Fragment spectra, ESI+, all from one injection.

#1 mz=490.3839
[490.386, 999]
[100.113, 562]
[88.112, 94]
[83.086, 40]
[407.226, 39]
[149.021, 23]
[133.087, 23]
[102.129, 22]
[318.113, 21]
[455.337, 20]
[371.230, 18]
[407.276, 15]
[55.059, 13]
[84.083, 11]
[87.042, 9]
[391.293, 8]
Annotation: Fragments with one fitting formula: 100.113 C6H14N+, 88.112 C5H14N+, 83.086 C6H11+. Retention time: 16.3 min.

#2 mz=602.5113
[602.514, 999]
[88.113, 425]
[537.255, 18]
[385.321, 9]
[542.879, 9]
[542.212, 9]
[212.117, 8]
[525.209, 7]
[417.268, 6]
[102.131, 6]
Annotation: Fragments with one fitting formula: 88.113 C5H14N+. Formula candidates: C38H68NO4+ 0.19. Retention time: 16.4 min.

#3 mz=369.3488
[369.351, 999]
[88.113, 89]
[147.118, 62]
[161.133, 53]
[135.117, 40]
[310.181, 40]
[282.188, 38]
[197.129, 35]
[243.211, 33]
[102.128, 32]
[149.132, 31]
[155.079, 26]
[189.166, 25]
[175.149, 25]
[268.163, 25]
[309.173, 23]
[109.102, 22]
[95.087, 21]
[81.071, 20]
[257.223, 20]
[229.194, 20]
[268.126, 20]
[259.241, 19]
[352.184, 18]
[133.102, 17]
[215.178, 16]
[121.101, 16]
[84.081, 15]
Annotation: Fragments with one fitting formula: 161.133 C12H17+, 149.132 C11H17+, 135.117 C10H15+, 133.102 C10H13+, 121.101 C9H13+, 109.102 C8H13+, 102.128 C6H16N+, 84.081 C5H10N+. Retention time: 16.7 min.

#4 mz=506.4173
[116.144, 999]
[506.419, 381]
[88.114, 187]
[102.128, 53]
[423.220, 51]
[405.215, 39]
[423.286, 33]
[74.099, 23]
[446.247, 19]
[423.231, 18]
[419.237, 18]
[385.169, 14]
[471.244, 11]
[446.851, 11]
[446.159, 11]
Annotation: Fragments with one fitting formula: 116.144 C7H18N+, 102.128 C6H16N+. Formula candidates: C31H56NO4+ 0.15. Retention time: 16.9 min.

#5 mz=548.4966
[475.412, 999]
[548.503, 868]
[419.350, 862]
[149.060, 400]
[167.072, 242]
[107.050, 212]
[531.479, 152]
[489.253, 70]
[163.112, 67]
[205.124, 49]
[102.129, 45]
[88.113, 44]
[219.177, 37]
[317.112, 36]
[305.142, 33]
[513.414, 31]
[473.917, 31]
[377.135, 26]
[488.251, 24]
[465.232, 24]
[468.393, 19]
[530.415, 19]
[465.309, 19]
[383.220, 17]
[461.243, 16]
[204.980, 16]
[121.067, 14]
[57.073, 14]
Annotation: Fragments with one fitting formula: 163.112 C11H15O+, 107.050 C7H7O+. Retention time: 17.0 min.

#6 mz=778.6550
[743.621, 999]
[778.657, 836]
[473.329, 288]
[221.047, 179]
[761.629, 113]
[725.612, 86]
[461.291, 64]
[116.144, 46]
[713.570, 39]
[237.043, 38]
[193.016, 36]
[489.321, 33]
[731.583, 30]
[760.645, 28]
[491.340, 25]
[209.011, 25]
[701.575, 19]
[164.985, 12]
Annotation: Precursor loses NH3 to 761.629, H2O + NH3 to 743.621. Retention time: 17.6 min.

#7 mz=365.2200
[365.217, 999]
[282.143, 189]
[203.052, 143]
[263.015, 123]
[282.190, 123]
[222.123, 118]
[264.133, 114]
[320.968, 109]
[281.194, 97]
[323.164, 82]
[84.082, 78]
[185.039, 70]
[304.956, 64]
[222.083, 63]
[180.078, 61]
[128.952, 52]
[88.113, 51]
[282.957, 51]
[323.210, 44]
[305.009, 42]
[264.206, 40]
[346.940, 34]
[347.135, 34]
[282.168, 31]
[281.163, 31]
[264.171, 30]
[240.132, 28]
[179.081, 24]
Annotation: Precursor loses C2H2O to 323.210. Fragments with one fitting formula: 88.113 C5H14N+, 84.082 C5H10N+. Retention time: 17.8 min.

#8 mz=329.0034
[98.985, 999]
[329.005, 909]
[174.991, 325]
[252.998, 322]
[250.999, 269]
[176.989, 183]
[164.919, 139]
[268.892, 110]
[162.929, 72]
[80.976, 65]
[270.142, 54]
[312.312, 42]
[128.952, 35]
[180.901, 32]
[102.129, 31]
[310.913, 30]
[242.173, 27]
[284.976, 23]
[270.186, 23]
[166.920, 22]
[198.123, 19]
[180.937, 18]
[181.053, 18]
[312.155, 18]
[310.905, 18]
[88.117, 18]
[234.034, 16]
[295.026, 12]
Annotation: Likely formula C10H14N2O4S2 ([M+K]+, ion C10H14KN2O4S2+). Class: Benzene and substituted derivatives. A better scan would help confirm this. Estimated probability 0.89. Retention time: 17.9 min.
Fragment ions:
  m/z 329.005 precursor
  m/z 176.989 C6H6KN2S+
  m/z 174.991 C6H4KN2O2+
  m/z 162.929 C2H4KO2S2+
  m/z 98.985 C2H4KO2+

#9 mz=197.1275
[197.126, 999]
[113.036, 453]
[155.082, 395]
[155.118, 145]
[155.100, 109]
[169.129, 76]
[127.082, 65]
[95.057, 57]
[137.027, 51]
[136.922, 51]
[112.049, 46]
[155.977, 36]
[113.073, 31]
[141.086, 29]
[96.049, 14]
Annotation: Precursor loses C2H2O to 155.118, C3H6 to 155.082. Retention time: 17.9 min.

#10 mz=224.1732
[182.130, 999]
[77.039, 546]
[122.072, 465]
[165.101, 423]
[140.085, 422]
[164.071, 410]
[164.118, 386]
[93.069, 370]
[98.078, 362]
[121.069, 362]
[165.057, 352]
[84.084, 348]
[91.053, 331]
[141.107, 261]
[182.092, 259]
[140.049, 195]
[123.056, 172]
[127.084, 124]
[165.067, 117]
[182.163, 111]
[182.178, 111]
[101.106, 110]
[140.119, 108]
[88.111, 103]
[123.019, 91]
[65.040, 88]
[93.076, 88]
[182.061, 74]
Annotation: Precursor loses C2H2O to 182.163, C3H9N to 165.101. Fragments with one fitting formula: 101.106 C5H13N2+, 93.069 C7H9+. Retention time: 17.9 min.

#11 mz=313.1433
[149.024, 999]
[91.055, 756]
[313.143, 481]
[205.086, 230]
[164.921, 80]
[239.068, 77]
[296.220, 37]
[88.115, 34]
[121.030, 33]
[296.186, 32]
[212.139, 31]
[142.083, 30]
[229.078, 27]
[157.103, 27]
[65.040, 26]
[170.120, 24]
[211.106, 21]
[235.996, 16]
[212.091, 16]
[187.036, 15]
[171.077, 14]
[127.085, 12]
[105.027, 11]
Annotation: Likely Benzyl butyl phthalate, CCCCOC(=O)c1ccccc1C(=O)OCc1ccccc1 or a close isomer (C19H20O4, [M+H]+). Class: Benzene and substituted derivatives. A better scan would help confirm this. Estimated probability 0.80. Retention time: 17.9 min.
Fragment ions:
  m/z 313.143 precursor
  m/z 205.086 C12H13O3+
  m/z 149.024 C8H5O3+
Chance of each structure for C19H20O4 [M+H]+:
  80% Benzyl butyl phthalate, CCCCOC(=O)c1ccccc1C(=O)OCc1ccccc1
  20% other

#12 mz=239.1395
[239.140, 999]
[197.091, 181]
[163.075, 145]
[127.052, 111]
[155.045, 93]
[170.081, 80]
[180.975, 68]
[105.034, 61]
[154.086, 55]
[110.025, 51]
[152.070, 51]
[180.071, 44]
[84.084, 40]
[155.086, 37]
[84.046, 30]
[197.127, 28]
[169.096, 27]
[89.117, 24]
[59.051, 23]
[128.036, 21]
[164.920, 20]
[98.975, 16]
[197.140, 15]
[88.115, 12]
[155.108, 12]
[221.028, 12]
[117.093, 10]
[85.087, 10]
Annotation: Fragments with one fitting formula: 155.045 C6H7N2O3+. Retention time: 18.0 min.

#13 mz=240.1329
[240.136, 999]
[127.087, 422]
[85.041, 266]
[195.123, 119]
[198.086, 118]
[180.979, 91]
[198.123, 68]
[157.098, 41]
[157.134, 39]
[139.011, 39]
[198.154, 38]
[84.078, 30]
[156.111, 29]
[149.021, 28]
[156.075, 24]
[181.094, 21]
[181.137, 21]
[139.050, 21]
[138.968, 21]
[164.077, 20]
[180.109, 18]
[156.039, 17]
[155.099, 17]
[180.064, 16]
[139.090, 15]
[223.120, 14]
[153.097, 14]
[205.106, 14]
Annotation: Precursor loses C2H2O to 198.123, C3H6 to 198.086. Fragments with one fitting formula: 127.087 C6H11N2O+. Retention time: 18.0 min.

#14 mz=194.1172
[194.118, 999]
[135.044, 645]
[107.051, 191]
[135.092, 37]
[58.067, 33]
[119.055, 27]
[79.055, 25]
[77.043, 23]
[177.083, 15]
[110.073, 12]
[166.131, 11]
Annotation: The ion is C11H16NO2+. A better scan would help confirm this. Estimated probability 0.98. Retention time: 18.0 min.
Fragment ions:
  m/z 194.118 precursor
  m/z 135.044 C8H7O2+

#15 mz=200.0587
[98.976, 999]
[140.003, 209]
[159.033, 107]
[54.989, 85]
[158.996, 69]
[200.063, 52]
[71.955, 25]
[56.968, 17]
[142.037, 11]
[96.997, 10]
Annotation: Probably not a sample metabolite as such: calcium adduct ion, CaC7H14NO3+. Estimated probability 0.58. Retention time: 18.0 min.

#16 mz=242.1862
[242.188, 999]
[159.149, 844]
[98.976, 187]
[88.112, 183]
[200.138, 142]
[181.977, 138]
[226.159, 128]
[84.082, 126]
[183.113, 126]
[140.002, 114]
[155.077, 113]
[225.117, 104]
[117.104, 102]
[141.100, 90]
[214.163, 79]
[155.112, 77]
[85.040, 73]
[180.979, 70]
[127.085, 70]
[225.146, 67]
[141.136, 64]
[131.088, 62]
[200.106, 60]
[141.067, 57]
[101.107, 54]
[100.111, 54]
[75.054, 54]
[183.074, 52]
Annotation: Precursor loses C3H9N to 183.113. Fragments with one fitting formula: 101.107 C5H13N2+, 88.112 C5H14N+, 85.040 C3H5N2O+. Retention time: 18.0 min.

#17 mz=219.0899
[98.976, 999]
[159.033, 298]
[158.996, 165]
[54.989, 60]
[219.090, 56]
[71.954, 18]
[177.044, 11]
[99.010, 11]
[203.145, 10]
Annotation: Reads as metal adduct ion. Estimated probability 0.71. Retention time: 18.1 min.

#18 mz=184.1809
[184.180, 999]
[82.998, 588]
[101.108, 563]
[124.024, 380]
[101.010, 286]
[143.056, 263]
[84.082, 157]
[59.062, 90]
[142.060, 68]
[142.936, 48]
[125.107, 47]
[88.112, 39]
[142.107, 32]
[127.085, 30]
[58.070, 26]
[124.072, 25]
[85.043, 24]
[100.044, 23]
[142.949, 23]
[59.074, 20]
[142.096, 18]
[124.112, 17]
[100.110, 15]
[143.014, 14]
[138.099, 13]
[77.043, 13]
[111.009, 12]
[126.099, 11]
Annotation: Tentative composition C10H22N3+. A better scan would help confirm this. Retention time: 18.1 min.

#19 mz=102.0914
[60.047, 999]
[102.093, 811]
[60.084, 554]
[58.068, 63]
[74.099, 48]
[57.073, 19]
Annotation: Tentative composition C5H12NO+. Retention time: 18.1 min.

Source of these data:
Run type: pooled QC
Method: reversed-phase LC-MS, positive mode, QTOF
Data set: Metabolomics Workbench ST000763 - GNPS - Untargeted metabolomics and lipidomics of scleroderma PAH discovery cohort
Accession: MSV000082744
